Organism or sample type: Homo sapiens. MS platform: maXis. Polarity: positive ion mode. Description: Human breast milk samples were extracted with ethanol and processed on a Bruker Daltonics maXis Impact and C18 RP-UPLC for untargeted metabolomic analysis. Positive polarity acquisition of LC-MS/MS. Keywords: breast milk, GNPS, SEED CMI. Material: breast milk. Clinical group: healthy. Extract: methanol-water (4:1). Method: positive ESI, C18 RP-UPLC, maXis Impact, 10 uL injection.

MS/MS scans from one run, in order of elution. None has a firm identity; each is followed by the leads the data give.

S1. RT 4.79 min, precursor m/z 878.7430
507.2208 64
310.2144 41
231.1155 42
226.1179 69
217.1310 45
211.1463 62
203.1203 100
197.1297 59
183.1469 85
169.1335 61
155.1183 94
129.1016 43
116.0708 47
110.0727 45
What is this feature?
Low-mass fragments fit 155.1183 C8H15N2O+, 116.0708 C5H10NO2+.

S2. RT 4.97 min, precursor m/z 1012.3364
624.3662 34
453.2435 31 C31H33O3+
436.2551 21 C20H38NO9+
410.2366 33 C18H36NO9+
323.1741 29 C17H25NO5+•
274.0902 25
226.1191 100 C12H18O4+•
211.1436 58
204.0888 21
198.1264 23
186.0795 20
183.1480 38
136.0755 22 C8H10NO+
115.0850 22
Which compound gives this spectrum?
Tentative composition C38H62NO30+. (p = 0.56)

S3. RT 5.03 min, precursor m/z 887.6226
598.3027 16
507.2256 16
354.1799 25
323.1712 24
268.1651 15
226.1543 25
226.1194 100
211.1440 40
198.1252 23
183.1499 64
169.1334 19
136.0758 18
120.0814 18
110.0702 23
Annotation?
Low-mass fragments fit 136.0758 C8H10NO+, 120.0814 C8H10N+.

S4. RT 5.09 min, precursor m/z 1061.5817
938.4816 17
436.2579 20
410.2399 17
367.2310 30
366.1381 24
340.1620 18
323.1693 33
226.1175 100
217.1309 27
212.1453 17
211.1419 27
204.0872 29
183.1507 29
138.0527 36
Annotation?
No confident match or formula.

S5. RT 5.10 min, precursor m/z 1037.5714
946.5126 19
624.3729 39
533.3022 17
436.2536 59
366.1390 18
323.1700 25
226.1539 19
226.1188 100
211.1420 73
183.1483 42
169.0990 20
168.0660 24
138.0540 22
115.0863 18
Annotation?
Low-mass fragments fit 168.0660 C8H10NO3+, 115.0863 C5H11N2O+.

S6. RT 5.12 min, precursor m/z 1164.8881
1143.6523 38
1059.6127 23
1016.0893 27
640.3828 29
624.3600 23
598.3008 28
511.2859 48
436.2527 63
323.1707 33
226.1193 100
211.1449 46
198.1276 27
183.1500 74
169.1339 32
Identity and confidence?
Low-mass fragments fit 169.1339 C9H17N2O+.

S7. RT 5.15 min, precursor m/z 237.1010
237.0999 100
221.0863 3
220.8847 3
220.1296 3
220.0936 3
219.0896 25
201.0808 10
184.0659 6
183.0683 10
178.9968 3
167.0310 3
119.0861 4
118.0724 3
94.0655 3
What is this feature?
Precursor loses H2O to 219.0896, 2 H2O to 201.0808, 3 H2O to 183.0683. Low-mass fragments fit 119.0861 C9H11+, 94.0655 C6H8N+.

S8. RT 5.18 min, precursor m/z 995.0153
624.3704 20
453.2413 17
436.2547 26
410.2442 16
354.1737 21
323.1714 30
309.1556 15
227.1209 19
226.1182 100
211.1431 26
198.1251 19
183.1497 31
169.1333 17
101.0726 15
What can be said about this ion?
No confident match or formula.
